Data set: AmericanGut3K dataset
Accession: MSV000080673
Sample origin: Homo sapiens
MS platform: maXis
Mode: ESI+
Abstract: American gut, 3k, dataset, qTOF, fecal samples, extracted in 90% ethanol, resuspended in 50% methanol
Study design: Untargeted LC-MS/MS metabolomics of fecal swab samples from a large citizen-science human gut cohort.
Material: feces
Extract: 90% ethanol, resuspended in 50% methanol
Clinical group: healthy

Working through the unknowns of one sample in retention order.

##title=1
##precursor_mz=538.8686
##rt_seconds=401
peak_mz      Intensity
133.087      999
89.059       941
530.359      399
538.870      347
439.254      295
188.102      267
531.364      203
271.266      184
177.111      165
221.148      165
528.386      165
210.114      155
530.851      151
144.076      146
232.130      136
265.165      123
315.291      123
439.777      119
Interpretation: Low-mass fragments fit 144.076 C5H10N3O2+, 89.059 C4H9O2+. Often a marker: 89.059 (polyethylene glycol unit); isomers are possible.

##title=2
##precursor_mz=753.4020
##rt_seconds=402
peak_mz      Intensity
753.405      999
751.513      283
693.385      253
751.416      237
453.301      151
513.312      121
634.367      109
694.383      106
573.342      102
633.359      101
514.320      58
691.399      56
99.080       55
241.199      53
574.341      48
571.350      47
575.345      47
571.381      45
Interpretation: Not annotated.

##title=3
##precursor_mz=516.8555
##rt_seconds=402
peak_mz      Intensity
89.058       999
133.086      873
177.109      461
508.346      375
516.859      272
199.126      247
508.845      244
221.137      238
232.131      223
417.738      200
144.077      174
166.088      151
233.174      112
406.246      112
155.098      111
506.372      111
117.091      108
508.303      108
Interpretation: Low-mass fragments fit 117.091 C6H13O2+.

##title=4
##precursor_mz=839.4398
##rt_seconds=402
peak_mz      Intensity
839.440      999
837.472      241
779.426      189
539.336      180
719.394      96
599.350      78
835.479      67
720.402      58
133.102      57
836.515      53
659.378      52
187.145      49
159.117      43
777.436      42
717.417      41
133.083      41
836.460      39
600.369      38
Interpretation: Tentative composition C41H68NaO16+. A better scan would help confirm this.

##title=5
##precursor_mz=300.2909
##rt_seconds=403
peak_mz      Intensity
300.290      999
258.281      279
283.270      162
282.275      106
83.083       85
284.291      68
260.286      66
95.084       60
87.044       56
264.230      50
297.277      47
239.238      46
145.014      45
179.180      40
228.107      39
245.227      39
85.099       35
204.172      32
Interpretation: Composition C18H38NO2+; not identified further. A better scan would help confirm this.

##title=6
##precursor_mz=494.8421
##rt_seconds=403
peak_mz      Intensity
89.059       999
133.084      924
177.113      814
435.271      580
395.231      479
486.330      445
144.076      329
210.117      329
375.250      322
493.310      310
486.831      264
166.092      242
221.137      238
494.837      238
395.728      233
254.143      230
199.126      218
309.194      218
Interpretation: Low-mass fragments fit 144.076 C5H10N3O2+, 89.059 C4H9O2+. Often a marker: 89.059 (polyethylene glycol unit); isomers are possible.

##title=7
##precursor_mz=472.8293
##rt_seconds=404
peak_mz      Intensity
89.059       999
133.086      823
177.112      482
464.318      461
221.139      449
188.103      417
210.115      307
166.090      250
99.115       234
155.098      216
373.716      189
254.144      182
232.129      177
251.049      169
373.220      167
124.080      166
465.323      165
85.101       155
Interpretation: Low-mass fragments fit 89.059 C4H9O2+, 85.101 C6H13+. Often a marker: 89.059 (polyethylene glycol unit); isomers are possible.

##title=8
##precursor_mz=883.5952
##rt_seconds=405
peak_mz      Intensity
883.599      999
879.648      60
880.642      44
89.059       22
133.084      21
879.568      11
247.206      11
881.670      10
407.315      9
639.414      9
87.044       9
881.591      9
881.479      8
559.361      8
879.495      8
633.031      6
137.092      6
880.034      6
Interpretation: Tentative composition C43H88NaO16+. Another ion of the same compound would help confirm this.

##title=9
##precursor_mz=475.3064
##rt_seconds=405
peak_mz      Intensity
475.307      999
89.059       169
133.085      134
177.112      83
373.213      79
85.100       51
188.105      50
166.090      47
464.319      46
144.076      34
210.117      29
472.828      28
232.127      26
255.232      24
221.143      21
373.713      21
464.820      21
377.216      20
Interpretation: Low-mass fragments fit 144.076 C5H10N3O2+, 89.059 C4H9O2+, 85.100 C6H13+. Often a marker: 89.059 (polyethylene glycol unit); isomers are possible.

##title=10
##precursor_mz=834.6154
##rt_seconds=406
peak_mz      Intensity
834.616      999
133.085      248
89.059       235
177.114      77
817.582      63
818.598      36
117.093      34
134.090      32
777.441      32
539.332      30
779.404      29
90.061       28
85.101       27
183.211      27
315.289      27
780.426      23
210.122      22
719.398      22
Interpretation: Tentative composition C41H88NO15+.
Peak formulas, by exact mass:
- 85.101 C6H13+
- 89.059 C4H9O2+
- 183.211 C13H27+
- 315.289 C19H39O3+
- 817.582 C41H85O15+ (NH3 lost)
- 834.616 C41H88NO15+ (precursor)

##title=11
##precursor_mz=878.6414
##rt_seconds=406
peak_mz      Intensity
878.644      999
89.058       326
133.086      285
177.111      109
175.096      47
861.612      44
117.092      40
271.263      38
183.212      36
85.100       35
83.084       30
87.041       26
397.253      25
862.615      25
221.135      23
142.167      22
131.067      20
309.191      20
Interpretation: Tentative composition C43H92NO16+. A better scan would help confirm this.
Peak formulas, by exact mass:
- 175.096 C8H15O4+
- 271.263 C17H35O2+
- 309.191 C14H29O7+
- 397.253 C29H33O+
- 861.612 C43H89O16+ (NH3 lost)
- 878.644 C43H92NO16+ (precursor)
Ranked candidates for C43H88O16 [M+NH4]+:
- 0.27 CCCCCCCCCCCCCOCCOCCOCCOCCOCCOCCOCCOCCOCCOCCOCCOCCOCCOCCOCCO
- 0.03 CC(C)CCCCCCCCCCOCCOCCOCCOCCOCCOCCOCCOCCOCCOCCOCCOCCOCCOCCOCCO
- 0.70 none of these

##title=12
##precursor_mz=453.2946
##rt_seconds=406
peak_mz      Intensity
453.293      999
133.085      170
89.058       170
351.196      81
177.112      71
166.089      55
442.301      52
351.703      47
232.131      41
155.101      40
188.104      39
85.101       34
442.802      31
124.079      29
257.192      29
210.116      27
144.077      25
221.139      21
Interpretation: Low-mass fragments fit 85.101 C6H13+.

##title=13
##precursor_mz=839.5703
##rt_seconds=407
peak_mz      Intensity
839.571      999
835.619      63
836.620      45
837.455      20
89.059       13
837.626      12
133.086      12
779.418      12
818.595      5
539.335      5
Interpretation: Tentative composition C41H84NaO15+. Another ion of the same compound would help confirm this.

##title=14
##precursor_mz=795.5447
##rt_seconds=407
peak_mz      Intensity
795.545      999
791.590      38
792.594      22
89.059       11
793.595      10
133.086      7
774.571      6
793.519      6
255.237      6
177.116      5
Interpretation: Tentative composition C39H80NaO14+. Another ion of the same compound would help confirm this.

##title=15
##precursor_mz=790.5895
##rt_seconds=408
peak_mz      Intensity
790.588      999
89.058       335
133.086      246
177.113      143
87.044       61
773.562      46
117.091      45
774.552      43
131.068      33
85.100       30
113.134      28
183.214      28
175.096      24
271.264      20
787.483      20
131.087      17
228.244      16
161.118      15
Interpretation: Tentative composition C39H84NO14+.
Peak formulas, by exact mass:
- 87.044 C4H7O2+
- 117.091 C6H13O2+
- 175.096 C8H15O4+
- 271.264 C17H35O2+
- 773.562 C39H81O14+ (NH3 lost)
- 774.552 C38H80NO14+ (CH4 lost)
- 790.588 C39H84NO14+ (precursor)

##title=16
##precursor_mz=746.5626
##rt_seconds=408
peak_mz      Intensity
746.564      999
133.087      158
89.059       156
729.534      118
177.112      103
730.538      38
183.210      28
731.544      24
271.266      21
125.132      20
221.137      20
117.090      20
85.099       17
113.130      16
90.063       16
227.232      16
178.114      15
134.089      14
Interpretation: Tentative composition C37H80NO13+.
Peak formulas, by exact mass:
- 89.059 C4H9O2+
- 117.090 C6H13O2+
- 125.132 C9H17+
- 183.210 C13H27+
- 221.137 C10H21O5+
- 729.534 C37H77O13+ (NH3 lost)
- 746.564 C37H80NO13+ (precursor)
Ranked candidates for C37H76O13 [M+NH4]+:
- 0.28 CCCCCCCCCCCCCOCCOCCOCCOCCOCCOCCOCCOCCOCCOCCOCCOCCO
- 0.04 CC(C)CCCCCCCCCCOCCOCCOCCOCCOCCOCCOCCOCCOCCOCCOCCOCCO
- 0.03 CCCCCCC(CCCCC)COCCOCCOCCOCCOCCOCCOCCOCCOCCOCCOCCOCCO
- 0.65 none of these

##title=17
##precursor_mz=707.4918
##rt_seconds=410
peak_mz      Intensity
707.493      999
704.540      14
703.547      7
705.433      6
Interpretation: Tentative composition C35H72NaO12+. Another ion of the same compound would help confirm this.

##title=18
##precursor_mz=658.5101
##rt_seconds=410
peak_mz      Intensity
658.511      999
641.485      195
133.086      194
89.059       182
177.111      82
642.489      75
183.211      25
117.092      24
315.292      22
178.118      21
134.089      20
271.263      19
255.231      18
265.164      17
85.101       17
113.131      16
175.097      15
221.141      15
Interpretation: Tentatively C13-Alcohol-10-ethoxylate, CCCCCCCCCCCCCOCCOCCOCCOCCOCCOCCOCCOCCOCCOCCO or a related isomer (C33H68O11, [M+NH4]+). Class: Organooxygen compounds.
Peak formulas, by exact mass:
- 85.101 C6H13+
- 89.059 C4H9O2+
- 175.097 C8H15O4+
- 183.211 C13H27+
- 255.231 C16H31O2+
- 265.164 C12H25O6+
- 271.263 C17H35O2+
- 315.292 C22H37N+•
- 641.485 C33H69O11+ (NH3 lost)
- 658.511 C33H72NO11+ (precursor)
Ranked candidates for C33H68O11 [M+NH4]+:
- 0.40 C13-Alcohol-10-ethoxylate, CCCCCCCCCCCCCOCCOCCOCCOCCOCCOCCOCCOCCOCCOCCO
- 0.07 CC(C)CCCCCCCCCCOCCOCCOCCOCCOCCOCCOCCOCCOCCOCCO
- 0.53 none of these

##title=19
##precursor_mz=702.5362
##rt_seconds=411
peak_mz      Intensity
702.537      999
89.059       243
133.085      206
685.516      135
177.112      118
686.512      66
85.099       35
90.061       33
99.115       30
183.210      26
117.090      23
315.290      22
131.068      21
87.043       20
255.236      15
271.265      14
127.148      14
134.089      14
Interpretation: Tentatively CCCCCCCCCCCCCOCCOCCOCCOCCOCCOCCOCCOCCOCCOCCOCCO or a related isomer (C35H72O12, [M+NH4]+). Class: Organooxygen compounds.
Peak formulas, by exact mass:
- 87.043 C4H7O2+
- 89.059 C4H9O2+
- 117.090 C6H13O2+
- 127.148 C9H19+
- 183.210 C13H27+
- 315.290 C19H39O3+
- 702.537 C35H76NO12+ (precursor)
Ranked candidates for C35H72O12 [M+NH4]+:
- 0.41 CCCCCCCCCCCCCOCCOCCOCCOCCOCCOCCOCCOCCOCCOCCOCCO
- 0.07 CC(C)CCCCCCCCCCOCCOCCOCCOCCOCCOCCOCCOCCOCCOCCOCCO
- 0.52 none of these

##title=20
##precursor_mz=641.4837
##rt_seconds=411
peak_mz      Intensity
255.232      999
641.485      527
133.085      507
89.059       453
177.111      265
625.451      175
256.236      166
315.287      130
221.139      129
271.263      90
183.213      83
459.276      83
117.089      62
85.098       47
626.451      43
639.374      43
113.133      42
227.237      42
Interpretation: Ion C33H69O11+, likely [M+H]+ of C33H68O11; structure open. Class: Organooxygen compounds.
Peak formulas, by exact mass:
- 89.059 C4H9O2+
- 113.133 C8H17+
- 221.139 C10H21O5+
- 227.237 C15H31O+
- 255.232 C16H31O2+
- 271.263 C17H35O2+
- 315.287 C19H39O3+
- 625.451 C32H65O11+ (CH4 lost)
- 641.485 C33H69O11+ (precursor)
Ranked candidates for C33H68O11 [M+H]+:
- 0.46 C13-Alcohol-10-ethoxylate, CCCCCCCCCCCCCOCCOCCOCCOCCOCCOCCOCCOCCOCCOCCO
- 0.54 none of these

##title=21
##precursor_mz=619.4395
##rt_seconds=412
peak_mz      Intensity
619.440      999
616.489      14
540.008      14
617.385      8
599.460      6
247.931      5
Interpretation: Composition C31H64NaO10+; not identified further. Another ion of the same compound would help confirm this.

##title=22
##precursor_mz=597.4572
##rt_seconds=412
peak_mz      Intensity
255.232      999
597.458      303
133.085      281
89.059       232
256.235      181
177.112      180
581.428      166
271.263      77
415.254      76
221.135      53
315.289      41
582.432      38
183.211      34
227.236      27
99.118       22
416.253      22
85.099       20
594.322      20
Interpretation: Tentative composition C31H65O10+. A better scan would help confirm this.
Peak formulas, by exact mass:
- 89.059 C4H9O2+
- 255.232 C16H31O2+
- 271.263 C17H35O2+
- 315.289 C19H39O3+
- 415.254 C18H39O10+
- 581.428 C30H61O10+ (CH4 lost)
- 597.458 C31H65O10+ (precursor)
Ranked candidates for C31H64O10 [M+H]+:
- 0.11 CCCCCCCCCCCCCOCCOCCOCCOCCOCCOCCOCCOCCOCCO
- 0.08 COCCCCCCC(OC)C(CCCCCCCCOCCOCCOCCOCCOCCOCCO)OC
- 0.03 CCCCCCCC(CCCCC)OCCOCCOCCOCCOCCOCCOCCOCCOCCO
- 0.78 none of these

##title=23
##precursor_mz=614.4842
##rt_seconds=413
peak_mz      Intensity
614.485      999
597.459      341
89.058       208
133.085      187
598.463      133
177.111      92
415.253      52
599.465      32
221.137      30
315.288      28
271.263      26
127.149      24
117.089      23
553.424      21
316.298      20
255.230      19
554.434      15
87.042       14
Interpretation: Tentatively CCCCCCCCCCCCCOCCOCCOCCOCCOCCOCCOCCOCCOCCO or a related isomer (C31H64O10, [M+NH4]+). Class: Organooxygen compounds.
Peak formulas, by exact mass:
- 127.149 C9H19+
- 221.137 C10H21O5+
- 255.230 C16H31O2+
- 271.263 C17H35O2+
- 315.288 C19H39O3+
- 316.298 C22H38N+
- 415.253 C18H39O10+
- 597.459 C31H65O10+ (NH3 lost)
- 614.485 C31H68NO10+ (precursor)
Ranked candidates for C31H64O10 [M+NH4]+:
- 0.37 CCCCCCCCCCCCCOCCOCCOCCOCCOCCOCCOCCOCCOCCO
- 0.06 CC(C)CCCCCCCCCCOCCOCCOCCOCCOCCOCCOCCOCCOCCO
- 0.04 CCCCCCCCCCC(C)COCCOCCOCCOCCOCCOCCOCCOCCOCCO
- 0.53 none of these

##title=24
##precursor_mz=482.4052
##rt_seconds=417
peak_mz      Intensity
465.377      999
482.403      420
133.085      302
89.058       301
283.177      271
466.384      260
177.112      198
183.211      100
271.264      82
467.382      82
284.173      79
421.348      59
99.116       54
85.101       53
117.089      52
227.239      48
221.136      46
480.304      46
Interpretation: Tentative composition C25H56NO7+. Another ion of the same compound would help confirm this.
Peak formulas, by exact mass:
- 85.101 C6H13+
- 99.116 C7H15+
- 183.211 C13H27+
- 465.377 C25H53O7+ (NH3 lost)
- 482.403 C25H56NO7+ (precursor)

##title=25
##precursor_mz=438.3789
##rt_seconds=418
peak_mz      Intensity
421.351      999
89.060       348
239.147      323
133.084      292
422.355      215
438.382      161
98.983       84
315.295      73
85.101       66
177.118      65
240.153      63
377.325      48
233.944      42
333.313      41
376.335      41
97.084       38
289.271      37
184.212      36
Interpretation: Tentative composition C23H52NO6+. The call may need more than this one scan.
Peak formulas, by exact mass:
- 85.101 C6H13+
- 239.147 C10H23O6+
- 377.325 C21H45O5+ (C2H7NO lost)
- 421.351 C23H49O6+ (NH3 lost)
- 438.382 C23H52NO6+ (precursor)
Ranked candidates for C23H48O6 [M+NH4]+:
- 0.10 2-[2-[2-[2-(2-tridecoxyethoxy)ethoxy]ethoxy]ethoxy]ethanol, CCCCCCCCCCCCCOCCOCCOCCOCCOCCO
- 0.06 CCCCCCCCCCCC(C)OCCOCCOCCOCCOCCO (in silico)
- 0.84 none of these
